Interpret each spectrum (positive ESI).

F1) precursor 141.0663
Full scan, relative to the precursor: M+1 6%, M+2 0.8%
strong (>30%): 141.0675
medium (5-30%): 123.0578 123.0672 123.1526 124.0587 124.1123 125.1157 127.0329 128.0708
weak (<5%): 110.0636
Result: Ion formula C6H9N2O2+; adduct and structure open. This scan alone may not settle the call. RT = 44 s Energy setting: 15.

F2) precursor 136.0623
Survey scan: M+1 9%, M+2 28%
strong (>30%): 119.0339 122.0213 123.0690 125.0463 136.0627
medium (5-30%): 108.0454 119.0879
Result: Tentative composition C5H6N5+. This scan alone may not settle the call. Some main peaks are unassigned, so the spectrum may be mixed. RT = 98 s Energy setting: 15.

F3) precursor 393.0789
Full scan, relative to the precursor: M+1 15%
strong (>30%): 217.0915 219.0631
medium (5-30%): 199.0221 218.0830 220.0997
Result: Ranked ion formulas (unconfirmed): C12H18N4O9P+ (100% of fragment height). RT = 134 s Energy setting: 15.

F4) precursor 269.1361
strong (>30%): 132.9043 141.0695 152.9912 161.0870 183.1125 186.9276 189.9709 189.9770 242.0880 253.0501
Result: No confident match or formula. The spectrum may be mixed. RT = 209 s Energy setting: 15.

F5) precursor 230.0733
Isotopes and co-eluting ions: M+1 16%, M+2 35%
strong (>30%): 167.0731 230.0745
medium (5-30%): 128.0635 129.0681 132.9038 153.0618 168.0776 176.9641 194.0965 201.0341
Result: Tentative composition C14H13ClN+. RT = 245 s Energy setting: 15.

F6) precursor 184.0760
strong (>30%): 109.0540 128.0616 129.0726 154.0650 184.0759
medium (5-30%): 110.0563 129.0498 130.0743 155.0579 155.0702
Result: C12H10NO+; most likely C12H9NO as [M+H]+. No structure assigned. Some main peaks are unassigned, so the spectrum may be mixed. RT = 346 s Energy setting: 15.

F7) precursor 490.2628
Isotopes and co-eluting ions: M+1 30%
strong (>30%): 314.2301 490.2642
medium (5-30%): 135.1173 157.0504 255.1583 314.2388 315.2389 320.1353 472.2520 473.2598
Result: Losses from the precursor: H2O to 472.2520, C6H8O6 to 314.2301. By mass alone: 135.1173 C10H15+. RT = 378 s Energy setting: 15.

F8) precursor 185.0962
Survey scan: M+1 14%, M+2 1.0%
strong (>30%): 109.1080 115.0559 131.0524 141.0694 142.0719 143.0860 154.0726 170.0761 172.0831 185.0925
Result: Ion formula C13H13O+; adduct and structure open. Possibly formed in the source. Some main peaks are unassigned, so the spectrum may be mixed. RT = 396 s Energy setting: 15.

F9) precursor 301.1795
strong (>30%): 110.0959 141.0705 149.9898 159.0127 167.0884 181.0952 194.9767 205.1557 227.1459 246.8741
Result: Tentative composition C19H25O3+. This scan alone may not settle the call. Some main peaks are unassigned, so the spectrum may be mixed. The spectrum may be mixed. RT = 450 s Energy setting: 15.

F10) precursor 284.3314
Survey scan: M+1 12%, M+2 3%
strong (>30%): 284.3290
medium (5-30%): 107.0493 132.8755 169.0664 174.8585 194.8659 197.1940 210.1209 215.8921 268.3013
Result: Tentative composition C19H42N+. RT = 504 s Energy setting: 15.

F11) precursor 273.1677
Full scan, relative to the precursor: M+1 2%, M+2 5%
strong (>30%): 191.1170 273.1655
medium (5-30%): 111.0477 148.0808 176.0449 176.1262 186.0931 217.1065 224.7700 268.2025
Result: Losses from the precursor: C4H8 to 217.1065. RT = 698 s Energy setting: 15.

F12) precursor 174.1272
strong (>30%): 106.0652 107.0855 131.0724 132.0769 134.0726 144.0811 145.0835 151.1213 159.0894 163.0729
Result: C12H16N+; most likely C12H15N as [M+H]+. No structure assigned. Some main peaks are unassigned, so the spectrum may be mixed. The spectrum may be mixed. RT = 739 s Energy setting: 15.

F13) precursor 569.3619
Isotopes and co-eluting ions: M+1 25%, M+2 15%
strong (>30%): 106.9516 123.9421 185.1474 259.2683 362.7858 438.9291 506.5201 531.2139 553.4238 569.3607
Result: Tentative composition C30H58KO5S+. This ion alone may not settle the call. Some main peaks are unassigned, so the spectrum may be mixed. RT = 747 s Energy setting: 15.

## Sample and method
Instrument: Waters SYNAPT G2-S
